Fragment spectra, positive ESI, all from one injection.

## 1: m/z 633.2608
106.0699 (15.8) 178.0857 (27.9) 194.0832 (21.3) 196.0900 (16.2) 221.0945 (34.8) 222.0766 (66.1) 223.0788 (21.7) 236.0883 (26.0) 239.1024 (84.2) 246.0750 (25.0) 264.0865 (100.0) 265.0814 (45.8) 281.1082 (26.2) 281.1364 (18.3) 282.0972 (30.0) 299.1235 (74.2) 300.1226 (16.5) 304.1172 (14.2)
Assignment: Tentative composition C26H41N4O14+. RT 1.7 min.
Peak assignments: 304.1172 C16H18NO5+; 300.1226 C17H18NO4+; 299.1235 C13H19N2O6+; 282.0972 C13H16NO6+; 265.0814 C12H13N2O5+; 264.0865 C13H14NO5+; 246.0750 C13H12NO4+; 239.1024 C11H15N2O4+; 236.0883 C7H14N3O6+; 222.0766 C11H12NO4+; 194.0832 C13H10N2+•; 178.0857 C10H12NO2+

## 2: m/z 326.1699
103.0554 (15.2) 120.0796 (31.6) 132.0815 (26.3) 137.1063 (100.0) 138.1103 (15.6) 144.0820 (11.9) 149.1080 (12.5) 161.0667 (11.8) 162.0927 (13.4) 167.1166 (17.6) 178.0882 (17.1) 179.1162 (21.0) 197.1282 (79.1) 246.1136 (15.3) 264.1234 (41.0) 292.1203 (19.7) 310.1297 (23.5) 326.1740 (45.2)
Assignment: Neutral losses: C5H7NO3 to 197.1282. Small ions: 132.0815 C9H10N+, 103.0554 C8H7+. No confident formula. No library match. RT 1.7 min.

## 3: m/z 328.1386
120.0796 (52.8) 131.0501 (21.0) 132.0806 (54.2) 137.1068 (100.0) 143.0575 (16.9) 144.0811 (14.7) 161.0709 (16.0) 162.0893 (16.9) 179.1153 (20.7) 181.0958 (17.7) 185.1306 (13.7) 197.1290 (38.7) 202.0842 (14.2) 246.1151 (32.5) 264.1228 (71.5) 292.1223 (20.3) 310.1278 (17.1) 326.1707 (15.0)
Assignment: Tentative composition C15H22NO7+. This scan alone may not settle the call. RT 1.7 min.

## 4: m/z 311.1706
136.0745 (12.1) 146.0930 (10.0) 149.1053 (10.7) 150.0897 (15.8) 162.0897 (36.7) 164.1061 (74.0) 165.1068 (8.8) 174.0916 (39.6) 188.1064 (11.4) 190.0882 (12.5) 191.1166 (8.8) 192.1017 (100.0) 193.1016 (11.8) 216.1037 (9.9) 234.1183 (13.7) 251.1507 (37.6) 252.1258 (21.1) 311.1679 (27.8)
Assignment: Neutral losses: C2H4O2 to 251.1507. Ranked ion formulas (unconfirmed): C14H23N4O4+ (score 0.54, explains 72%). Top candidate: [M+H]+ of C14H22N4O4. Assuming C14H23N4O4+: main product ions: 251.1507 C12H19N4O2+, 192.1017 C11H14NO2+, 191.1166 C11H15N2O+, 188.1064 C12H14NO+, 174.0916 C11H12NO+, 164.1061 C10H14NO+, 146.0930 C5H12N3O2+. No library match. RT 1.8 min.

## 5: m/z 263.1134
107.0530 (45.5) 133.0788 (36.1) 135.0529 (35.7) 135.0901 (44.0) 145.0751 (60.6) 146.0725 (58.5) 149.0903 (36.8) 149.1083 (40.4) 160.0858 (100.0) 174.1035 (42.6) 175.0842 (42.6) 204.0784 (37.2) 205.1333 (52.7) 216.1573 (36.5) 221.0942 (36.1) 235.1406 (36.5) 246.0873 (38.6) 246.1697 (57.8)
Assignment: Neutral losses: NH3 to 246.0873. Ranked ion formulas (unconfirmed): C12H15N4O3+ (score 0.69, explains 47%). Top candidate: [M+H]+ of C12H14N4O3. Assuming C12H15N4O3+: peaks explained: 246.0873 C12H12N3O3+, 174.1035 C10H12N3+, 160.0858 C9H10N3+, 149.1083 C9H13N2+, 145.0751 C9H9N2+. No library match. RT 1.9 min.

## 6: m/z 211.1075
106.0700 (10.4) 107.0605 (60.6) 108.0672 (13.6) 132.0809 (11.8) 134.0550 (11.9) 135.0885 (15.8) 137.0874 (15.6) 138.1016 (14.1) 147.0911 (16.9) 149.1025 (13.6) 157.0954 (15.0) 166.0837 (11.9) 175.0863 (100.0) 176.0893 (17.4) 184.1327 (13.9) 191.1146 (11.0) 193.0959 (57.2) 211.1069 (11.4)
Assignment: C10H15N2O3+; most likely C10H14N2O3 as [M+H]+. No structure assigned. RT 1.9 min.
Peak assignments: 211.1069 C10H15N2O3+ precursor; 193.0959 C10H13N2O2+ (H2O lost); 175.0863 C10H11N2O+ (2 H2O lost); 147.0911 C9H11N2+ (CH2O2 + H2O lost); 132.0809 C9H10N+ (CH5NO3 lost); 108.0672 C6H8N2+•; 107.0605 C6H7N2+ (C4H8O3 lost)

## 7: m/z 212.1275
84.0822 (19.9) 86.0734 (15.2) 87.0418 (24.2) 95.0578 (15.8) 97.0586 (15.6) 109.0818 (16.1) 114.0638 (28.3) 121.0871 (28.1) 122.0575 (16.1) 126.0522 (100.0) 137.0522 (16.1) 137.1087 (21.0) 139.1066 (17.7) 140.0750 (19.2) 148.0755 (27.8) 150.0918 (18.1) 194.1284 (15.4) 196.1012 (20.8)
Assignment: C11H18NO3+; most likely C11H17NO3 as [M+H]+. No structure assigned. Some main peaks are unassigned, so the spectrum may be mixed. RT 2.1 min.

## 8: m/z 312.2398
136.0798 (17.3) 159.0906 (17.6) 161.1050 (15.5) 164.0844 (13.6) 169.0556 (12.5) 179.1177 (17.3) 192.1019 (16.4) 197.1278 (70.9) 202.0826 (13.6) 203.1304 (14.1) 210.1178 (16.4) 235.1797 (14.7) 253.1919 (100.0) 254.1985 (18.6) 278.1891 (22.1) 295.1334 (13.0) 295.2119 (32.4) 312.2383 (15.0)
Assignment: Neutral losses: NH3 to 295.2119. No confident formula. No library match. RT 2.2 min.

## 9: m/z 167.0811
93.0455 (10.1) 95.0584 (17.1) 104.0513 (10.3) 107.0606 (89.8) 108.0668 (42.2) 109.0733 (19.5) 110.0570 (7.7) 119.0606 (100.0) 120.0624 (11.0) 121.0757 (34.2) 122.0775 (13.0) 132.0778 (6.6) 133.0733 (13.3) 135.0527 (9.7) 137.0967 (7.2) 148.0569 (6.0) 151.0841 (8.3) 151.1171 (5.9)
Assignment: Tentative composition C8H11N2O2+. This spectrum alone may not be enough to confirm it. RT 2.3 min.
Peak assignments: 121.0757 C7H9N2+ (CH2O2 lost); 119.0606 C7H7N2+ (CH4O2 lost); 107.0606 C6H7N2+ (C2H4O2 lost); 93.0455 C5H5N2+ (C3H6O2 lost)
Possible structures for C8H10N2O2 [M+H]+ (probability): [(7S)-7,8-dihydro-5H-pyrano[3,4-b]pyrazin-7-yl]methanol, OCC1Cc2nccnc2CO1 (16%); 5,7,8,9-tetrahydrooxepino[3,4-b]pyrazin-8-ol, OC1COCc2nccnc2C1 (13%); none of these (71%)

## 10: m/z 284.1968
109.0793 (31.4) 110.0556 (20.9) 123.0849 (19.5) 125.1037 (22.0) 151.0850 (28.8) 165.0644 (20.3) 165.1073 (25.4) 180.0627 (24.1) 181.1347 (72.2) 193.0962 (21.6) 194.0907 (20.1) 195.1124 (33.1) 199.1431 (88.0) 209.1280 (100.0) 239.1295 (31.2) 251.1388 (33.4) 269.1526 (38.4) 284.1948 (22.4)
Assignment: Ion formula C14H26N3O3+; adduct and structure open. This scan alone may not settle the call. Some main peaks are unassigned, so the spectrum may be mixed. RT 2.3 min.

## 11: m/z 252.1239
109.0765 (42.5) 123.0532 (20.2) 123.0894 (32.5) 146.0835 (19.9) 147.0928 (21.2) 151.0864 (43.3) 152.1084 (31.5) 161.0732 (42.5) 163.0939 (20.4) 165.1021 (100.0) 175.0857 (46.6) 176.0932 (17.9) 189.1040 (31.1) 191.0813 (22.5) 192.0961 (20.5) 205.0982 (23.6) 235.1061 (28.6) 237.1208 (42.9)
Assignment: Small ions: 109.0765 C6H9N2+. No confident formula. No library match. RT 2.3 min.

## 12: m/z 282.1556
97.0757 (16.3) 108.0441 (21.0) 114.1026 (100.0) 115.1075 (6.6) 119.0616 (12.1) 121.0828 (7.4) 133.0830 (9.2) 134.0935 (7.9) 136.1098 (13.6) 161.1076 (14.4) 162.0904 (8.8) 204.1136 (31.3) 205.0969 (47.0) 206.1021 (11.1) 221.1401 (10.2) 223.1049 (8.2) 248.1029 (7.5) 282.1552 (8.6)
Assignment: Ranked ion formulas (unconfirmed): C12H20N5O3+ (score 0.86, explains 76%). Top candidate: [M+H]+ of C12H19N5O3. Assuming C12H20N5O3+: peaks explained: 205.0969 C11H13N2O2+, 204.1136 C11H14N3O+, 162.0904 C10H12NO+, 161.1076 C10H13N2+, 114.1026 C5H12N3+, 108.0441 C6H6NO+, 97.0757 C5H9N2+. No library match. RT 2.3 min.

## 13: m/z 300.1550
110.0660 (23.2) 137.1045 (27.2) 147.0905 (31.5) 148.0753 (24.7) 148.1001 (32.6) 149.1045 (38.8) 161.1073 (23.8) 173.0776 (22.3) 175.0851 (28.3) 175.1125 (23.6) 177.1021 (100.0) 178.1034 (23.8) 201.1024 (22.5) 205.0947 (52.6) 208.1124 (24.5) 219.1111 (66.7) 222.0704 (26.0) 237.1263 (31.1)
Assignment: Ranked ion formulas (unconfirmed): C13H22N3O5+ (score 0.15, explains 64%). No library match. RT 2.4 min.

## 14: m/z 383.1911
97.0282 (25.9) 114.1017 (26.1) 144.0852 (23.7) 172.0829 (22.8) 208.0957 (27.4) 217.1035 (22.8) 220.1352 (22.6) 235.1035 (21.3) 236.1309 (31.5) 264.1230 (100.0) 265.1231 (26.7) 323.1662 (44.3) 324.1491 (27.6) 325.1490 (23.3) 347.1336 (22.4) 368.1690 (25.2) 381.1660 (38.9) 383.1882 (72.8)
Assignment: Small ions: 114.1017 C5H12N3+. No confident formula. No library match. RT 2.4 min.

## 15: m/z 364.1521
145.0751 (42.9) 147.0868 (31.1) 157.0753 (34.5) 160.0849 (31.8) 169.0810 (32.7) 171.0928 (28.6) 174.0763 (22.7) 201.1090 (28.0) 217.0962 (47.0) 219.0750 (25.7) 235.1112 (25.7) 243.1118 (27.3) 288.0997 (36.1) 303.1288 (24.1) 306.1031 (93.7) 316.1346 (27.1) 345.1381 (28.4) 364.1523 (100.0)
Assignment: Neutral losses: C5H7NO3 to 235.1112. No confident formula. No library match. RT 2.4 min.

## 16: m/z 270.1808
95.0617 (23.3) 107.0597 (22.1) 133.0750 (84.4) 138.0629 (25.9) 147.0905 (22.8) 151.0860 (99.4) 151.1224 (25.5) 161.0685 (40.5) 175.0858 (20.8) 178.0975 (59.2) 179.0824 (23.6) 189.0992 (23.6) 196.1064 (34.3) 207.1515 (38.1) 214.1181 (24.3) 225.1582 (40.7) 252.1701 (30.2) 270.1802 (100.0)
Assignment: Tentative composition C13H24N3O3+. RT 2.4 min.
Peak assignments: 270.1802 C13H24N3O3+ precursor; 252.1701 C13H22N3O2+ (H2O lost); 225.1582 C12H21N2O2+ (CH3NO lost); 214.1181 C9H16N3O3+ (C4H8 lost); 196.1064 C9H14N3O2+ (C4H10O lost); 178.0975 C11H14O2+•; 175.0858 C10H11N2O+ (C3H13NO2 lost); 151.1224 C9H15N2+ (C4H9NO3 lost); 151.0860 C8H11N2O+ (C5H13NO2 lost); 147.0905 C9H11N2+ (C4H13NO3 lost); 133.0750 C8H9N2+ (C5H15NO3 lost); 107.0597 C6H7N2+ (C7H17NO3 lost)

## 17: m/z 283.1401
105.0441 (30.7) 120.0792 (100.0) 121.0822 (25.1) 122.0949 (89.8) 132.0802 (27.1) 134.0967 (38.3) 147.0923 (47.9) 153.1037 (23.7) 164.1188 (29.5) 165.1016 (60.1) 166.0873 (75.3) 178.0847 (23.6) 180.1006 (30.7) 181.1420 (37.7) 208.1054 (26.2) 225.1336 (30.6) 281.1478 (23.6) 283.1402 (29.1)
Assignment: Small ions: 166.0873 C9H12NO2+, 134.0967 C9H12N+. No confident formula. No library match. RT 2.5 min.

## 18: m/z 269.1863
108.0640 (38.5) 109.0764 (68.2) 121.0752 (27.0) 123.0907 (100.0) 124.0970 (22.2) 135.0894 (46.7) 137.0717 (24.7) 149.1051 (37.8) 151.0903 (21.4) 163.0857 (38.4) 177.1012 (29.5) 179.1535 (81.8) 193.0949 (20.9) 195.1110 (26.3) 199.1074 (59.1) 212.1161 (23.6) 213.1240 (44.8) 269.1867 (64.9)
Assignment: Neutral losses: C4H8 to 213.1240. Small ions: 109.0764 C6H9N2+. Ranked ion formulas (unconfirmed): C14H25N2O3+ (score 0.43, explains 62%). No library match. RT 2.5 min.

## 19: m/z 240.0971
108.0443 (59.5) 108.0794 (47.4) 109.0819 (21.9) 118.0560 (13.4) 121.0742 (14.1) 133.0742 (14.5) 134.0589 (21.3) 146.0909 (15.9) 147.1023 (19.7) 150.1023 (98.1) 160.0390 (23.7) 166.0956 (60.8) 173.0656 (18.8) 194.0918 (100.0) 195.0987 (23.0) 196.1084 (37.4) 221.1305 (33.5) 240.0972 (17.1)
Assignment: Tentative composition C10H14N3O4+. RT 2.6 min.
Peak assignments: 240.0972 C10H14N3O4+ precursor; 196.1084 C9H14N3O2+ (CO2 lost); 195.0987 C9H13N3O2+•; 194.0918 C9H12N3O2+ (CH2O2 lost); 160.0390 C9H6NO2+ (CH8N2O2 lost); 150.1023 C8H12N3+ (C2H2O4 lost); 134.0589 C8H8NO+ (C2H6N2O3 lost); 108.0443 C6H6NO+ (C4H8N2O3 lost)

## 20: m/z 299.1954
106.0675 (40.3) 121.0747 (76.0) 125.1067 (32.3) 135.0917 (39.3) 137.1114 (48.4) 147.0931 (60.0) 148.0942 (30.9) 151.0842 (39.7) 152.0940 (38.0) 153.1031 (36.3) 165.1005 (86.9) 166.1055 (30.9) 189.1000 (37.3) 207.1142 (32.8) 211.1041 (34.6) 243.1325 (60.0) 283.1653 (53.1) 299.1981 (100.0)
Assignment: Neutral losses: C4H8 to 243.1325. Small ions: 153.1031 C8H13N2O+. No confident formula. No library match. RT 2.6 min.

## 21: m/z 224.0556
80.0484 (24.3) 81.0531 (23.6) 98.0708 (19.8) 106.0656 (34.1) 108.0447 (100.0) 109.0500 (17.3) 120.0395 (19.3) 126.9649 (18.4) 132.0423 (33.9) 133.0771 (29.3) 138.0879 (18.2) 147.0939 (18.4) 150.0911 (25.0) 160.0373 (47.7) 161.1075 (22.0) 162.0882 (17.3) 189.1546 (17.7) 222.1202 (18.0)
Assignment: C10H10NO5+; most likely C10H9NO5 as [M+H]+. No structure assigned. Some main peaks are unassigned, so the spectrum may be mixed. RT 2.6 min.

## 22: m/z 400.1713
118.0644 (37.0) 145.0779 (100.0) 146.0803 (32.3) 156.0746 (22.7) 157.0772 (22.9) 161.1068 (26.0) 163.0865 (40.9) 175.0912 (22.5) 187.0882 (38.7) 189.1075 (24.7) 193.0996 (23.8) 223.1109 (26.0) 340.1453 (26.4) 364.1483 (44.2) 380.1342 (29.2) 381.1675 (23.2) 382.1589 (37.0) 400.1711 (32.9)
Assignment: Neutral losses: H2O to 382.1589, 2 H2O to 364.1483. Small ions: 161.1068 C10H13N2+. No confident formula. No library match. RT 2.6 min.

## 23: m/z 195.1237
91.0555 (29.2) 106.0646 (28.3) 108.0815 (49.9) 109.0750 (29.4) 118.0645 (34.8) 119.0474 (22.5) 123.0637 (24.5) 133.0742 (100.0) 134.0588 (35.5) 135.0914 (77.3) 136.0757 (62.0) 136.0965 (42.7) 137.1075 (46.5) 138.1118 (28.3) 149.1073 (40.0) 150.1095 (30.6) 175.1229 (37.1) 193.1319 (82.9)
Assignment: Small ions: 137.1075 C8H13N2+, 135.0914 C8H11N2+, 108.0815 C7H10N+, 106.0646 C7H8N+. No confident formula. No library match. RT 2.7 min.

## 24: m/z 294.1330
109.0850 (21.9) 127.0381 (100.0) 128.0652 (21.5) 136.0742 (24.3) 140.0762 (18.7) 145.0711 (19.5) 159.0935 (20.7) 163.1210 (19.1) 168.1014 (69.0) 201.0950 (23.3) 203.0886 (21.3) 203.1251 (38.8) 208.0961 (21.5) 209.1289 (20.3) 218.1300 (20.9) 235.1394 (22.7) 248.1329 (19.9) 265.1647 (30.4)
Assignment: Tentative composition C15H20NO5+. Some main peaks are unassigned, so the spectrum may be mixed. RT 2.7 min.

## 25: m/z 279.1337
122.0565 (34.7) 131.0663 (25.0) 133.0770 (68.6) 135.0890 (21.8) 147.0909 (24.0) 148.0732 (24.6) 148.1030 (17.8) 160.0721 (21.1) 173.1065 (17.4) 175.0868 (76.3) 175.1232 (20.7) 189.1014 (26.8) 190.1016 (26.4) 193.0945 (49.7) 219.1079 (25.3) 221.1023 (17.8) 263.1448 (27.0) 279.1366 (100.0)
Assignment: Neutral losses: C5H8O4 to 147.0909, C6H10O4 to 133.0770. No confident formula. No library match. RT 2.9 min.

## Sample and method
Sample origin: Solanum tuberosum
MS platform: maXis Impact
Preparation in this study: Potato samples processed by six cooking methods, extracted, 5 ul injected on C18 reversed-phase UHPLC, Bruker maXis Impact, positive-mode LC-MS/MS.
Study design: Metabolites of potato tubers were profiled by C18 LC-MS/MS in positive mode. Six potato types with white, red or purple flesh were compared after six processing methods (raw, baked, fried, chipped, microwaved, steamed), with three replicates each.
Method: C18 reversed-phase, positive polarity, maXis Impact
Material: potato tuber
Treatment: Chips
Flesh color: Purple
Strain: All Blue
Study: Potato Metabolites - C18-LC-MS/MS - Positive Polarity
Tags: Potato metabolites
